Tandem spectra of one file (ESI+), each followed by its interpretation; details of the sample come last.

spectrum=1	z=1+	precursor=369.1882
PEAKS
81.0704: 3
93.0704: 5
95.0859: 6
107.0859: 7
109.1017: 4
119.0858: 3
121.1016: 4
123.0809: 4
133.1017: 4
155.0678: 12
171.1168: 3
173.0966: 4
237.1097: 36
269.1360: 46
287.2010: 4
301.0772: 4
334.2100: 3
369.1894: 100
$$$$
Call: Small ions: 171.1168 C13H15+, 133.1017 C10H13+, 123.0809 C8H11O+, 121.1016 C9H13+, 119.0858 C9H11+, 109.1017 C8H13+, 107.0859 C8H11+, 95.0859 C7H11+, 93.0704 C7H9+, 81.0704 C6H9+. Ranked ion formulas (unconfirmed): C17H30NaO7+ (score 0.18, explains 89%). Retention 8.4 min.

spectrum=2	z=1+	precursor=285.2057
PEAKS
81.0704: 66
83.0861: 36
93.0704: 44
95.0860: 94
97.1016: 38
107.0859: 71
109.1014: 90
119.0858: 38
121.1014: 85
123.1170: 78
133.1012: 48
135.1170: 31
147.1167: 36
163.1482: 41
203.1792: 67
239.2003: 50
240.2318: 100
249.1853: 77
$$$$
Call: The ion is C16H29O4+. (p = 1.00). Retention 8.8 min.
Peak formulas, by exact mass: m/z 249.1853 C16H25O2+; m/z 239.2003 C15H27O2+; m/z 203.1792 C15H23+; m/z 163.1482 C12H19+; m/z 147.1167 C11H15+; m/z 135.1170 C10H15+; m/z 133.1012 C10H13+; m/z 123.1170 C9H15+; m/z 121.1014 C9H13+; m/z 119.0858 C9H11+; m/z 109.1014 C8H13+; m/z 107.0859 C8H11+; m/z 97.1016 C7H13+; m/z 95.0860 C7H11+; m/z 93.0704 C7H9+; m/z 83.0861 C6H11+; m/z 81.0704 C6H9+

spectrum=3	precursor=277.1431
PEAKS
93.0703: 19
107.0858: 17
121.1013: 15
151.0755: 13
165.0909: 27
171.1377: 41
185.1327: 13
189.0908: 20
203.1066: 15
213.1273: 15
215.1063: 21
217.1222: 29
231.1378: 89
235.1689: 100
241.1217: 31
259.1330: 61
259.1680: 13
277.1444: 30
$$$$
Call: The ion is C16H21O4+. (p = 1.00). Retention 9.1 min.
Peak formulas, by exact mass: m/z 277.1444 C16H21O4+ precursor; m/z 259.1330 C16H19O3+; m/z 241.1217 C16H17O2+; m/z 231.1378 C15H19O2+; m/z 217.1222 C14H17O2+; m/z 215.1063 C14H15O2+; m/z 213.1273 C15H17O+; m/z 203.1066 C13H15O2+; m/z 189.0908 C12H13O2+; m/z 185.1327 C14H17+; m/z 165.0909 C10H13O2+; m/z 151.0755 C9H11O2+; m/z 121.1013 C9H13+; m/z 107.0858 C8H11+; m/z 93.0703 C7H9+

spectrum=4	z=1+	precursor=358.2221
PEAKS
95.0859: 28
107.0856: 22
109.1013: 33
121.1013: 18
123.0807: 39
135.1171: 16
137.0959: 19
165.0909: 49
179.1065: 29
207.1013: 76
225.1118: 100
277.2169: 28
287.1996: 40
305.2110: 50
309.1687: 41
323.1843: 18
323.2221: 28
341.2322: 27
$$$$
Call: Likely formula C18H28O6 ([M+NH4]+, ion C18H32NO6+). (p = 0.82). Retention 9.3 min.
Peak formulas, by exact mass: m/z 225.1118 C12H17O4+; m/z 179.1065 C11H15O2+; m/z 165.0909 C10H13O2+; m/z 137.0959 C9H13O+; m/z 135.1171 C10H15+; m/z 123.0807 C8H11O+; m/z 121.1013 C9H13+; m/z 109.1013 C8H13+; m/z 107.0856 C8H11+; m/z 95.0859 C7H11+

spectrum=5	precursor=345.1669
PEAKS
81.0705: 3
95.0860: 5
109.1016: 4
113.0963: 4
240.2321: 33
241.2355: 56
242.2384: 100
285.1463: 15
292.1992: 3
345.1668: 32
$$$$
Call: Ion formula probably C18H26NaO5+. This ion alone may not settle the call. Much of the strong signal is not assigned to this ion. Retention 8.5 min.

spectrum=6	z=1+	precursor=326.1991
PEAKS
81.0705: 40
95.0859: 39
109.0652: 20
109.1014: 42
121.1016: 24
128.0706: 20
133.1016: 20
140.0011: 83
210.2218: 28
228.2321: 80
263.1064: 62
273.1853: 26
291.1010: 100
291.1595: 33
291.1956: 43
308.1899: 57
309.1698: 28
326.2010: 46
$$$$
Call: Mass differences fit H2O to 308.1899. Small ions: 133.1016 C10H13+, 121.1016 C9H13+, 109.1014 C8H13+, 109.0652 C7H9O+, 95.0859 C7H11+, 81.0705 C6H9+. Retention 8.6 min.

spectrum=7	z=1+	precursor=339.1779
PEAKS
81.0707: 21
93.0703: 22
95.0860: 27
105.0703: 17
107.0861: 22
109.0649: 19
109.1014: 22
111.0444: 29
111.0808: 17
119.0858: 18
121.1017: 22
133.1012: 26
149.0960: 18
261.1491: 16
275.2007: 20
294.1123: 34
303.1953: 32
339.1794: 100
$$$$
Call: Ion formula probably C18H27O6+. (p = 0.74). Retention 8.5 min.
Peak formulas, by exact mass: m/z 339.1794 C18H27O6+ precursor; m/z 261.1491 C16H21O3+; m/z 149.0960 C10H13O+; m/z 133.1012 C10H13+; m/z 121.1017 C9H13+; m/z 119.0858 C9H11+; m/z 111.0808 C7H11O+; m/z 111.0444 C6H7O2+; m/z 109.1014 C8H13+; m/z 109.0649 C7H9O+; m/z 107.0861 C8H11+; m/z 105.0703 C8H9+; m/z 95.0860 C7H11+; m/z 93.0703 C7H9+; m/z 81.0707 C6H9+

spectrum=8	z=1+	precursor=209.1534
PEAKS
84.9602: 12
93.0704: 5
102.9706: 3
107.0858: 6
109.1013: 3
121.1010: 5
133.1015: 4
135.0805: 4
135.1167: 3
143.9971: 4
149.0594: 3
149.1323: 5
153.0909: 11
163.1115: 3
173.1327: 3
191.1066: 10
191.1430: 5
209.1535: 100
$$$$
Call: The ion is C13H21O2+. (p = 1.00). Retention 8.7 min.
Peak formulas, by exact mass: m/z 209.1535 C13H21O2+ precursor; m/z 191.1430 C13H19O+; m/z 173.1327 C13H17+; m/z 163.1115 C11H15O+; m/z 153.0909 C9H13O2+; m/z 149.1323 C11H17+; m/z 135.1167 C10H15+; m/z 135.0805 C9H11O+; m/z 133.1015 C10H13+; m/z 121.1010 C9H13+; m/z 109.1013 C8H13+; m/z 107.0858 C8H11+; m/z 93.0704 C7H9+

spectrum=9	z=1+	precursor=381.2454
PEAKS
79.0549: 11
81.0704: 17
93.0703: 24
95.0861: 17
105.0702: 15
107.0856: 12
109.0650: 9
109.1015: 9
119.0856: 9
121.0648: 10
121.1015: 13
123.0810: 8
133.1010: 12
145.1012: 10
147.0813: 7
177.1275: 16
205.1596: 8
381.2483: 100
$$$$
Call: Small ions: 145.1012 C11H13+, 133.1010 C10H13+, 123.0810 C8H11O+, 121.1015 C9H13+, 121.0648 C8H9O+, 119.0856 C9H11+, 109.1015 C8H13+, 109.0650 C7H9O+, 107.0856 C8H11+, 105.0702 C8H9+, 95.0861 C7H11+, 93.0703 C7H9+, 81.0704 C6H9+. Ranked ion formulas (unconfirmed): C22H37O3S+ (score 0.31, explains 79%). Retention 8.2 min.

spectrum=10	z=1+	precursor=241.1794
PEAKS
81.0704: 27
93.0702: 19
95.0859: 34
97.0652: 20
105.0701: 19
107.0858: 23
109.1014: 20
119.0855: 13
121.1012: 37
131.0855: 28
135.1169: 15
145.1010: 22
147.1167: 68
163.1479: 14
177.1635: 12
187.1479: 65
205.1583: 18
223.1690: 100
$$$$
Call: Tentatively the lipid FA 14:2;O (C14H24O3, [M+H]+). (p = 0.51). Retention 9.1 min.
Peak formulas, by exact mass: m/z 223.1690 C14H23O2+; m/z 205.1583 C14H21O+; m/z 187.1479 C14H19+; m/z 177.1635 C13H21+; m/z 163.1479 C12H19+; m/z 147.1167 C11H15+; m/z 145.1010 C11H13+; m/z 135.1169 C10H15+; m/z 131.0855 C10H11+; m/z 121.1012 C9H13+; m/z 119.0855 C9H11+; m/z 109.1014 C8H13+; m/z 107.0858 C8H11+; m/z 105.0701 C8H9+; m/z 97.0652 C6H9O+; m/z 95.0859 C7H11+; m/z 93.0702 C7H9+; m/z 81.0704 C6H9+

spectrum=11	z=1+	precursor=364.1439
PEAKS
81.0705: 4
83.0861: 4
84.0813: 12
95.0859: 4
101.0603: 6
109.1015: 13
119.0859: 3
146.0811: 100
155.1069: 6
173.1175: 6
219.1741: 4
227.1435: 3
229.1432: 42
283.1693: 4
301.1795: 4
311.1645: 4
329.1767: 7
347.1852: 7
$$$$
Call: Small ions: 173.1175 C9H17O3+, 155.1069 C9H15O2+, 146.0811 C6H12NO3+, 109.1015 C8H13+, 101.0603 C5H9O2+, 84.0813 C5H10N+. Retention 8.6 min.

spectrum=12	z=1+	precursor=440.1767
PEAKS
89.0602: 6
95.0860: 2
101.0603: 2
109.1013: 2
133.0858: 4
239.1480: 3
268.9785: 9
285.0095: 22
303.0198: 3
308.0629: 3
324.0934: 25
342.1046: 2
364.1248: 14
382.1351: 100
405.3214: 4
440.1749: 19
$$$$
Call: Small ions: 89.0602 C4H9O2+. Retention 8.9 min.

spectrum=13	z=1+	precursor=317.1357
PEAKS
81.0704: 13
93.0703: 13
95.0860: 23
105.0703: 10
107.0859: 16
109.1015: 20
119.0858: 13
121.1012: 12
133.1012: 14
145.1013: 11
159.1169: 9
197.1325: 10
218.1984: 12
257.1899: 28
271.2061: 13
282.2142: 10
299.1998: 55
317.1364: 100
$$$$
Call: Likely formula C16H22O5 ([M+Na]+, ion C16H22NaO5+). (p = 0.89). Retention 9.3 min.
Peak formulas, by exact mass: m/z 317.1364 C16H22NaO5+ precursor; m/z 197.1325 C15H17+; m/z 159.1169 C12H15+; m/z 145.1013 C11H13+; m/z 133.1012 C10H13+; m/z 121.1012 C9H13+; m/z 119.0858 C9H11+; m/z 109.1015 C8H13+; m/z 107.0859 C8H11+; m/z 105.0703 C8H9+; m/z 95.0860 C7H11+; m/z 93.0703 C7H9+; m/z 81.0704 C6H9+

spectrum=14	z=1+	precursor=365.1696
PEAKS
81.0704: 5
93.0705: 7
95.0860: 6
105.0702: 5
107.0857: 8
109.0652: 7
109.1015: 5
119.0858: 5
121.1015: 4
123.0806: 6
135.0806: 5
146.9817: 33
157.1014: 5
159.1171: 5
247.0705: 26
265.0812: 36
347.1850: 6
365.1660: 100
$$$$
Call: Small ions: 159.1171 C12H15+, 157.1014 C12H13+, 135.0806 C9H11O+, 123.0806 C8H11O+, 121.1015 C9H13+, 119.0858 C9H11+, 109.1015 C8H13+, 109.0652 C7H9O+, 107.0857 C8H11+, 105.0702 C8H9+, 95.0860 C7H11+, 93.0705 C7H9+, 81.0704 C6H9+. Ranked ion formulas (unconfirmed): C14H31NaO7P+ (score 0.18, explains 92%). Retention 8.2 min.

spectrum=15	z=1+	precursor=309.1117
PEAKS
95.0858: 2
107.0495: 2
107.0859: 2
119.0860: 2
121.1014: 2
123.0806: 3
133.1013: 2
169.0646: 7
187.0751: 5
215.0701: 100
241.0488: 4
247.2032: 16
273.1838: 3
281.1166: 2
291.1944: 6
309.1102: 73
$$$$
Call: Ranked ion formulas (unconfirmed): C19H17O4+ (score 0.81, explains 77%). If right, neutral C19H16O4, [M+H]+. Assuming C19H17O4+: main product ions: 241.0488 C14H9O4+, 215.0701 C13H11O3+, 187.0751 C12H11O2+, 169.0646 C12H9O+. Retention 8.6 min.

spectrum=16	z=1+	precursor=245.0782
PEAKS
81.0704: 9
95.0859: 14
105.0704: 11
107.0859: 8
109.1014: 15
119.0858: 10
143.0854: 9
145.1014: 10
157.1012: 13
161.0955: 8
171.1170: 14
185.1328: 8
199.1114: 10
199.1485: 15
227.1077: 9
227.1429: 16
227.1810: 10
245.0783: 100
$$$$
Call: Ion formula probably C12H14NaO4+. (p = 0.58). Retention 8.9 min.
Peak formulas, by exact mass: m/z 245.0783 C12H14NaO4+ precursor; m/z 161.0955 C11H13O+; m/z 143.0854 C11H11+; m/z 119.0858 C9H11+; m/z 109.1014 C8H13+; m/z 107.0859 C8H11+; m/z 105.0704 C8H9+; m/z 95.0859 C7H11+; m/z 81.0704 C6H9+

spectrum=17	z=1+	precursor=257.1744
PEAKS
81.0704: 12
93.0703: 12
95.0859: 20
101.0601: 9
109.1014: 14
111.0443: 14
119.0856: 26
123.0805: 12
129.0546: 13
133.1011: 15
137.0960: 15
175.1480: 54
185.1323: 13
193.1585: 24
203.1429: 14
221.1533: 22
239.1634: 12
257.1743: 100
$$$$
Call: Likely formula C14H24O4 ([M+H]+, ion C14H25O4+). Class: Fatty Acyls. (p = 0.96). Retention 8.6 min.
Peak formulas, by exact mass: m/z 257.1743 C14H25O4+ precursor; m/z 239.1634 C14H23O3+; m/z 221.1533 C14H21O2+; m/z 203.1429 C14H19O+; m/z 193.1585 C13H21O+; m/z 185.1323 C14H17+; m/z 175.1480 C13H19+; m/z 137.0960 C9H13O+; m/z 133.1011 C10H13+; m/z 129.0546 C6H9O3+; m/z 123.0805 C8H11O+; m/z 119.0856 C9H11+; m/z 111.0443 C6H7O2+; m/z 109.1014 C8H13+; m/z 101.0601 C5H9O2+; m/z 95.0859 C7H11+; m/z 93.0703 C7H9+; m/z 81.0704 C6H9+

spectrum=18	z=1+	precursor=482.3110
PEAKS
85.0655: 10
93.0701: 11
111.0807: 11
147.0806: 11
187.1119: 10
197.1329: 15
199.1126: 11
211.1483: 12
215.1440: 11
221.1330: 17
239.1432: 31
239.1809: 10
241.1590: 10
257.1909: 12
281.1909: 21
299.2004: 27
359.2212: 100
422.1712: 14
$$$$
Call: Likely formula C26H40O7 ([M+NH4]+, ion C26H44NO7+). Much of the strong signal is not assigned to this ion. Retention 8.4 min.

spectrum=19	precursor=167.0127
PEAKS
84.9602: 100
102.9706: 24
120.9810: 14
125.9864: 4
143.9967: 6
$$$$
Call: Likely inorganic or metal-containing ion. (p = 0.80). Retention 9.2 min.

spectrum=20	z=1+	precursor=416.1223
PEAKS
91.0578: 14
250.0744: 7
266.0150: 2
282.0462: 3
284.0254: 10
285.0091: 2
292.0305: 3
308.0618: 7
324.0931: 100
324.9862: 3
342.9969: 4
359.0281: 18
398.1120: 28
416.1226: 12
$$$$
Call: Mass differences fit H2O to 398.1120. Ranked ion formulas (unconfirmed): C18H27ClN3O2S2+ (score 0.09, explains 73%). Retention 9.2 min.

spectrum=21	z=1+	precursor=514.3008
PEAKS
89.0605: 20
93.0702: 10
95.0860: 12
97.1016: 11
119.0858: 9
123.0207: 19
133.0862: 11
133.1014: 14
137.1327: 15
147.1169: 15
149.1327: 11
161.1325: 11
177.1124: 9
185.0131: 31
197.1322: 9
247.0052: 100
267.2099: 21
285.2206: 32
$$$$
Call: Ion formula probably C26H44NO9+. A better scan would help confirm this. Retention 8.4 min.

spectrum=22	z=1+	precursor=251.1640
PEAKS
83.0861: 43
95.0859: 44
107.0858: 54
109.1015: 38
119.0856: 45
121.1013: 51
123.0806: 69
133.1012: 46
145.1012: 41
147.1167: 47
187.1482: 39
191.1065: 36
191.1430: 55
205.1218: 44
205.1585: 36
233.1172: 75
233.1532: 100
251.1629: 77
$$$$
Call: Likely formula C15H22O3 ([M+H]+, ion C15H23O3+). (p = 0.88). Retention 8.3 min.
Peak formulas, by exact mass: m/z 251.1629 C15H23O3+ precursor; m/z 233.1532 C15H21O2+; m/z 205.1585 C14H21O+; m/z 205.1218 C13H17O2+; m/z 191.1430 C13H19O+; m/z 191.1065 C12H15O2+; m/z 187.1482 C14H19+; m/z 147.1167 C11H15+; m/z 145.1012 C11H13+; m/z 133.1012 C10H13+; m/z 123.0806 C8H11O+; m/z 121.1013 C9H13+; m/z 119.0856 C9H11+; m/z 109.1015 C8H13+; m/z 107.0858 C8H11+; m/z 95.0859 C7H11+; m/z 83.0861 C6H11+

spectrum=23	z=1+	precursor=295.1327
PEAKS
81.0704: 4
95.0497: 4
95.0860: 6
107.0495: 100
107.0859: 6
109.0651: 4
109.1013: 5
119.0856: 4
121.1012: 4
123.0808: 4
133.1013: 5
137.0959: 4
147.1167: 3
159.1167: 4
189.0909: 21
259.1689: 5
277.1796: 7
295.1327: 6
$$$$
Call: Likely formula C19H18O3 ([M+H]+, ion C19H19O3+). (p = 0.85). Retention 8.3 min.
Peak formulas, by exact mass: m/z 295.1327 C19H19O3+ precursor; m/z 189.0909 C12H13O2+; m/z 133.1013 C10H13+; m/z 121.1012 C9H13+; m/z 109.1013 C8H13+; m/z 107.0859 C8H11+; m/z 107.0495 C7H7O+; m/z 95.0860 C7H11+; m/z 81.0704 C6H9+
Ranked candidates for C19H18O3 [M+H]+: 1,7-bis(4-hydroxyphenyl)hepta-4E-6E-dien-3-one, O=C(C=CC=Cc1ccc(O)cc1)CCc1ccc(O)cc1 (0.20); not listed (0.80)

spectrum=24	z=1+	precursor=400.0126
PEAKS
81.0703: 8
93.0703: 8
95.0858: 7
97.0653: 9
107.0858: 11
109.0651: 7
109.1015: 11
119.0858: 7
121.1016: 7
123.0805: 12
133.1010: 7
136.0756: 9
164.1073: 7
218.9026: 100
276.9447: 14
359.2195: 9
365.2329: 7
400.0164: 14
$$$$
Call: Small ions: 164.1073 C10H14NO+, 136.0756 C8H10NO+, 133.1010 C10H13+, 123.0805 C8H11O+, 121.1016 C9H13+, 119.0858 C9H11+, 109.1015 C8H13+, 109.0651 C7H9O+, 107.0858 C8H11+, 97.0653 C6H9O+, 95.0858 C7H11+, 93.0703 C7H9+, 81.0703 C6H9+. Ranked ion formulas (unconfirmed): C12H16Cl2N3O6S+ (score 0.25, explains 83%). Retention 9.2 min.

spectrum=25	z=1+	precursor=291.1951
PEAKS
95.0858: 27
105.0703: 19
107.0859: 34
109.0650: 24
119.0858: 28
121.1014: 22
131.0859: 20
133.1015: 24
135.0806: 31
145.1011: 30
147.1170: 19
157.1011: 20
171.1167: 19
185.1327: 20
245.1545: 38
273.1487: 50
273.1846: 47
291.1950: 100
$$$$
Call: The ion is C18H27O3+. (p = 1.00). Retention 8.2 min.
Peak formulas, by exact mass: m/z 291.1950 C18H27O3+ precursor; m/z 273.1846 C18H25O2+; m/z 245.1545 C16H21O2+; m/z 185.1327 C14H17+; m/z 171.1167 C13H15+; m/z 157.1011 C12H13+; m/z 147.1170 C11H15+; m/z 145.1011 C11H13+; m/z 135.0806 C9H11O+; m/z 133.1015 C10H13+; m/z 131.0859 C10H11+; m/z 121.1014 C9H13+; m/z 119.0858 C9H11+; m/z 109.0650 C7H9O+; m/z 107.0859 C8H11+; m/z 105.0703 C8H9+; m/z 95.0858 C7H11+

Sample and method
Source given for the study: environmental samples
Mass spectrometer: Q Exactive
This injection: setting: nearshore; extract: solid phase extraction (PPL), methanol elution; depth (m): 10; material: seawater dissolved organic matter; method: C18 reverse phase, Q Exactive
Title: DOM samples from Aruba 2019
Tags: dissolved organic matter
Accession: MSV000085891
